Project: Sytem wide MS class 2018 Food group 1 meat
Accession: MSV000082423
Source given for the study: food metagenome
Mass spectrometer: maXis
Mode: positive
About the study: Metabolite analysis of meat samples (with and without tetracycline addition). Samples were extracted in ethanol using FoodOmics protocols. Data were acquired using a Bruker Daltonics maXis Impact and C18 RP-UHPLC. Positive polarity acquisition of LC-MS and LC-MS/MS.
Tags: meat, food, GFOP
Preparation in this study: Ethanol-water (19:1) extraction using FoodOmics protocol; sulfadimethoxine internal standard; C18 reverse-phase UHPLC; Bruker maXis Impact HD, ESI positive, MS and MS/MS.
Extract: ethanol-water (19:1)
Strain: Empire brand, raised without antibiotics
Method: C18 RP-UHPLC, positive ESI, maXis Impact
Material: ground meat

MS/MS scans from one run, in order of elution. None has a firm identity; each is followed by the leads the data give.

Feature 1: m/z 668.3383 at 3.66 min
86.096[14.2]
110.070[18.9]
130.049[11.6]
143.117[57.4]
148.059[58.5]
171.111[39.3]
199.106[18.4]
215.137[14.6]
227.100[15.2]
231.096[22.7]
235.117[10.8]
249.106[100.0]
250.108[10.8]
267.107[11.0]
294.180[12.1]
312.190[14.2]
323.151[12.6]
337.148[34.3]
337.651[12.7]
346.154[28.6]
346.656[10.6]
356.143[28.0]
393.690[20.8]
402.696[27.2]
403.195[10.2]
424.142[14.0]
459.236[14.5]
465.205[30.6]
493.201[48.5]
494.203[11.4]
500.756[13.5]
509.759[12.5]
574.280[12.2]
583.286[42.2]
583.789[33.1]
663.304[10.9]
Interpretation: Ion C28H51KN7O9+, likely [M+K]+ of C28H51N7O9; structure open. Another ion of the same compound would help confirm this. Estimated probability 0.79.
Annotated peaks: 583.286: C24H44KN6O8+ loss of C4H7NO; 424.142: C12H27KN5O9+; 235.117: C10H19O6+; 227.100: C6H16KN6O+; 215.137: C6H20KN6+; 86.096: C5H12N+

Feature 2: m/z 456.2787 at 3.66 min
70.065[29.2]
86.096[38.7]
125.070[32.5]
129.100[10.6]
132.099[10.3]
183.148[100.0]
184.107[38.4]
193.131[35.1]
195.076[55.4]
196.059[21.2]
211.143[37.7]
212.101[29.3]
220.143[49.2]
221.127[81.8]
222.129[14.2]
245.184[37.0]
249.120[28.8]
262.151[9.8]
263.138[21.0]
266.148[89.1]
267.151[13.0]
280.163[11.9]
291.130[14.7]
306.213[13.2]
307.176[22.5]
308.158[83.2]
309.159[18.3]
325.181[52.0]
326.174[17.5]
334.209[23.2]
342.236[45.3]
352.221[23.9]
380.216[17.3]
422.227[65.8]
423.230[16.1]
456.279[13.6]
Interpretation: Small ions: 86.096 C5H12N+, 70.065 C4H8N+.

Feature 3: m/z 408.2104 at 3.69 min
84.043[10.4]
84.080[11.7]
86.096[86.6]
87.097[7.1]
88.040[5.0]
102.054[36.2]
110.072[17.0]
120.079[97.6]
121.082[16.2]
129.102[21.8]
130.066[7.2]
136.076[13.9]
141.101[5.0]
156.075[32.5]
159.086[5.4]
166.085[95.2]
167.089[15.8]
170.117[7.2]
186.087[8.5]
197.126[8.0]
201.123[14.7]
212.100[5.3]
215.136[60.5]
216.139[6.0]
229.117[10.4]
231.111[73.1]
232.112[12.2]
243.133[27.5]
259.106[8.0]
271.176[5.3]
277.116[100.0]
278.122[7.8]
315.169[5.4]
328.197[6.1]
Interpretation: Ion C20H30N3O6+, likely [M+H]+ of C20H29N3O6; structure open. Estimated probability 0.99.
Ranked candidates for C20H29N3O6 [M+H]+: Ile-Glu-Phe, CCC(C)C(N)C(=O)NC(CCC(=O)O)C(=O)NC(Cc1ccccc1)C(=O)O, p=17%; Leu-Glu-Phe, CC(C)CC(N)C(=O)NC(CCC(=O)O)C(=O)NC(Cc1ccccc1)C(=O)O, p=13%; other, p=70%
Annotated peaks: 315.169: C18H23N2O3+ loss of C2H7NO3; 277.116: C14H17N2O4+; 243.133: C11H19N2O4+; 229.117: C10H17N2O4+; 201.123: C9H17N2O3+; 186.087: C7H12N3O3+; 170.117: C9H16NO2+; 166.085: C9H12NO2+; 141.101: C7H13N2O+; 136.076: C8H10NO+; 130.066: C9H8N+; 129.102: C6H13N2O+; 110.072: C5H8N3+; 102.054: C4H8NO2+; 88.040: C3H6NO2+; 86.096: C5H12N+; 84.080: C5H10N+

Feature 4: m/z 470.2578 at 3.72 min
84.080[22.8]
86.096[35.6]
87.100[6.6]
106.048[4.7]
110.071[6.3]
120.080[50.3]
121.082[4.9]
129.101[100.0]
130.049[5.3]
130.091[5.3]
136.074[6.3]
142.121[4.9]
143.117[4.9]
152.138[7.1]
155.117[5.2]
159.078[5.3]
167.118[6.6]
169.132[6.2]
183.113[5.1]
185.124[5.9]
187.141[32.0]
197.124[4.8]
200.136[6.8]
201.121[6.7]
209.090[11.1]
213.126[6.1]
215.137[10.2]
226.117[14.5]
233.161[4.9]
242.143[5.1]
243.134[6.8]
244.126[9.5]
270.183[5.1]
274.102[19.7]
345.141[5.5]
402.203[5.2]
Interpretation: Small ions: 167.118 C9H15N2O+, 120.080 C8H10N+, 86.096 C5H12N+.

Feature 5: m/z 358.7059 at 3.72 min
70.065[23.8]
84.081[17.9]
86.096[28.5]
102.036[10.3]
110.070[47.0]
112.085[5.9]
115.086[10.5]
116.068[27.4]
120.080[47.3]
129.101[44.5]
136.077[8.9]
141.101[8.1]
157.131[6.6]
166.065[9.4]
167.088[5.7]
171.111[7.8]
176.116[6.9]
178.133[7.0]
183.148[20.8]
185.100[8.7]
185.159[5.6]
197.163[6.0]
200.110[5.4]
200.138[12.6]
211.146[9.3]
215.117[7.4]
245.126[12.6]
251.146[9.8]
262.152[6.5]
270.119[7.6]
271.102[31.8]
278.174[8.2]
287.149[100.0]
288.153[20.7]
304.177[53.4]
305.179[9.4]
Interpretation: Small ions: 115.086 C5H11N2O+, 86.096 C5H12N+, 84.081 C5H10N+, 70.065 C4H8N+.

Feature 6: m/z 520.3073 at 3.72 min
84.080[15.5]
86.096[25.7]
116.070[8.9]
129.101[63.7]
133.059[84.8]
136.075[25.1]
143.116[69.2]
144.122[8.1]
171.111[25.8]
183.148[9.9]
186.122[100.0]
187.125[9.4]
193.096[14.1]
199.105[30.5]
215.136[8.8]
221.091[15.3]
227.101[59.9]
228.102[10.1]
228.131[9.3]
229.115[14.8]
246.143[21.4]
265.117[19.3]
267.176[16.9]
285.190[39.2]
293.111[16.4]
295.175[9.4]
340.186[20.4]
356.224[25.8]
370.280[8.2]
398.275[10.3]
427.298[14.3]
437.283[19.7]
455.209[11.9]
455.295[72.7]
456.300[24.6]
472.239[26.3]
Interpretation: Small ions: 116.070 C5H10NO2+, 86.096 C5H12N+, 84.080 C5H10N+.

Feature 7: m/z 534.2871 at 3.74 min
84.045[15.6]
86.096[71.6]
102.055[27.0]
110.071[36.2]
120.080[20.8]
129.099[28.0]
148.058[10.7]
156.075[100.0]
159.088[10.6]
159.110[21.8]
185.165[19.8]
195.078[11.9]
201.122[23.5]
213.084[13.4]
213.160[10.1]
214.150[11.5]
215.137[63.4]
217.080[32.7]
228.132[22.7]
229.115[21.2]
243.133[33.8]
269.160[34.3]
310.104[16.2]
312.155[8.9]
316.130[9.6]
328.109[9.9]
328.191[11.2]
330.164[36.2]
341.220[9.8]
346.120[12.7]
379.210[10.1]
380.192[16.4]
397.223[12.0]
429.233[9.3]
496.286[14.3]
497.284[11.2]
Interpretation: Small ions: 120.080 C8H10N+, 110.071 C5H8N3+, 102.055 C4H8NO2+, 86.096 C5H12N+, 84.045 C4H6NO+.

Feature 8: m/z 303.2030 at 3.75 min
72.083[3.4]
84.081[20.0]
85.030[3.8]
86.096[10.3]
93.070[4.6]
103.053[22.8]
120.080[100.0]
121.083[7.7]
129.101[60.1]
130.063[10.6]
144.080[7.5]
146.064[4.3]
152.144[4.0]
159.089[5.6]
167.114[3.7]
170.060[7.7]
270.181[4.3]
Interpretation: Small ions: 120.080 C8H10N+, 103.053 C8H7+, 86.096 C5H12N+, 84.081 C5H10N+.

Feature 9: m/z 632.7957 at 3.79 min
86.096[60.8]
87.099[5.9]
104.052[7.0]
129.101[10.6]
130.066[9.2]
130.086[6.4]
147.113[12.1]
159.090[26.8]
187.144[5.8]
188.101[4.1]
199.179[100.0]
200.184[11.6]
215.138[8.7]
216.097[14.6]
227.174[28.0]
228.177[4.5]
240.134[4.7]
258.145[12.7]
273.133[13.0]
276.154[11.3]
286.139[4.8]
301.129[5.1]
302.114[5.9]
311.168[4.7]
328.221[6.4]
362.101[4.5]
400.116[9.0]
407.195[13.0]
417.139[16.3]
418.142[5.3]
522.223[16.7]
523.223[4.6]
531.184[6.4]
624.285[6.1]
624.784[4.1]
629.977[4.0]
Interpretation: Small ions: 147.113 C6H15N2O2+, 130.066 C9H8N+, 86.096 C5H12N+.

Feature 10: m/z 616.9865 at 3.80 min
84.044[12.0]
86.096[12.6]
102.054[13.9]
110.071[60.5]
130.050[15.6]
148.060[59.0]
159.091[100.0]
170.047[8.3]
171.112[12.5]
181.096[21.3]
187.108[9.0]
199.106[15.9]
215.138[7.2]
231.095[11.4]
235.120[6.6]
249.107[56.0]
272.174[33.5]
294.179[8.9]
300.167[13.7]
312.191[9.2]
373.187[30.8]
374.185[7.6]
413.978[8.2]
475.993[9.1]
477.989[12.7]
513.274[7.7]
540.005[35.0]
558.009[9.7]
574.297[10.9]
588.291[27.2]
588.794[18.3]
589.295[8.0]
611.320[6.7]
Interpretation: Small ions: 159.091 C10H11N2+, 130.050 C5H8NO3+, 110.071 C5H8N3+, 102.054 C4H8NO2+, 86.096 C5H12N+, 84.044 C4H6NO+.

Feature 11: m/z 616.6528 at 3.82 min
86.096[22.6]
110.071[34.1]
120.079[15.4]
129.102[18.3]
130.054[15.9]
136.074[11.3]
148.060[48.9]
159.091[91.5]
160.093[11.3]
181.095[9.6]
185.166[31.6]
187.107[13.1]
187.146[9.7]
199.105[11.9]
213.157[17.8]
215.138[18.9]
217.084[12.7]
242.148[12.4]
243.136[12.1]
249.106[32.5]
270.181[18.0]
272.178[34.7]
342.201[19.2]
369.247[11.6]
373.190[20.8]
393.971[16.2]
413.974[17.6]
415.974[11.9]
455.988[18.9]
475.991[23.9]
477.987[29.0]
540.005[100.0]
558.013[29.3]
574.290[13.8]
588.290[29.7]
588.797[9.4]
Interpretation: Small ions: 159.091 C10H11N2+, 110.071 C5H8N3+, 86.096 C5H12N+.

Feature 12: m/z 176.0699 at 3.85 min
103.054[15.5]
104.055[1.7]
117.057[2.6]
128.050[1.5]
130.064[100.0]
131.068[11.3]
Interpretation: Tentatively Indole-3-acetic acid, O=C(O)Cc1c[nH]c2ccccc12 (C10H9NO2, [M+H]+). Class: Indoles and derivatives. Estimated probability 0.55.
Ranked candidates for C10H9NO2 [M+H]+: Indole-3-acetic acid, O=C(O)Cc1c[nH]c2ccccc12, p=55%; other, p=45%
Annotated peaks: 130.064: C9H8N+ loss of CH2O2; 103.054: C8H7+ loss of C2H3NO2

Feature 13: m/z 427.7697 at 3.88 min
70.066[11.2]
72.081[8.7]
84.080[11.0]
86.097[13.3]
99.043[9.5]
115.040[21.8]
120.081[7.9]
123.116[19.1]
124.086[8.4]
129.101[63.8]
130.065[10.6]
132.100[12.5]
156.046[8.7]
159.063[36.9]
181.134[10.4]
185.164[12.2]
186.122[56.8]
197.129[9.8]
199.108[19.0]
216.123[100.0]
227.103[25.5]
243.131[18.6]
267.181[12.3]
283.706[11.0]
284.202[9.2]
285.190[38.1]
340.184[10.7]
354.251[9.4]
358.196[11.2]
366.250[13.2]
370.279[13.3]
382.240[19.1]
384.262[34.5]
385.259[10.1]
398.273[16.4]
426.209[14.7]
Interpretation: Small ions: 130.065 C9H8N+, 123.116 C9H15+, 120.081 C8H10N+, 115.040 C5H7O3+, 86.097 C5H12N+, 84.080 C5H10N+, 72.081 C4H10N+.

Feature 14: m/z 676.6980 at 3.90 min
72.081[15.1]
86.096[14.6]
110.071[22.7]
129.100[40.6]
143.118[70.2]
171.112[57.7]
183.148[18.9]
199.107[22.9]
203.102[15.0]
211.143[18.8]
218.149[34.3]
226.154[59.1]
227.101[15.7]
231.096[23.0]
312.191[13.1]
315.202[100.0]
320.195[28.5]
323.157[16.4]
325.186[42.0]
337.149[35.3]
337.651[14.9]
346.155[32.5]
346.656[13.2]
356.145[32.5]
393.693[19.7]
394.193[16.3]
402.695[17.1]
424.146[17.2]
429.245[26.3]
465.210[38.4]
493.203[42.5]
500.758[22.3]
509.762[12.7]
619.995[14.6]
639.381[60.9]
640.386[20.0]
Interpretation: Small ions: 86.096 C5H12N+, 72.081 C4H10N+.

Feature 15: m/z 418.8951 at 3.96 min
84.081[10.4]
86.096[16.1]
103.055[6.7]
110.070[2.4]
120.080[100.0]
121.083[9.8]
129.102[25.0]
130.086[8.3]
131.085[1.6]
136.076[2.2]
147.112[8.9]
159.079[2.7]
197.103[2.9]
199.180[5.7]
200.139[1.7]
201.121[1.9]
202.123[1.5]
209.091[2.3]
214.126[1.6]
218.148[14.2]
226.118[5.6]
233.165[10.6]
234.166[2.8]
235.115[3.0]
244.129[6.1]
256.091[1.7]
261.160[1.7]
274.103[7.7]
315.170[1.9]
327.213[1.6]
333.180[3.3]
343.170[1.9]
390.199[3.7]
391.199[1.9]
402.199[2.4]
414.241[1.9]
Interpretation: Small ions: 120.080 C8H10N+, 103.055 C8H7+, 86.096 C5H12N+, 84.081 C5H10N+.

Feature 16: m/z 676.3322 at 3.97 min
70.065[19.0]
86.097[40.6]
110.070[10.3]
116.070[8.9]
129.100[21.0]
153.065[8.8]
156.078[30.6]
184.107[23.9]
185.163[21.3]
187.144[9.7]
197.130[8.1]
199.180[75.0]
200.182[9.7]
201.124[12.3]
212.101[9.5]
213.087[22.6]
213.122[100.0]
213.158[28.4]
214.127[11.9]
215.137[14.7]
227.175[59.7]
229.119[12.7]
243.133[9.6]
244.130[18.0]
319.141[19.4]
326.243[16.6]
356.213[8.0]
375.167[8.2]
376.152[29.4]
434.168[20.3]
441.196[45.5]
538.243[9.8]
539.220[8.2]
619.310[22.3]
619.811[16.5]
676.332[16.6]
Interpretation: Small ions: 116.070 C5H10NO2+, 86.097 C5H12N+, 70.065 C4H8N+.
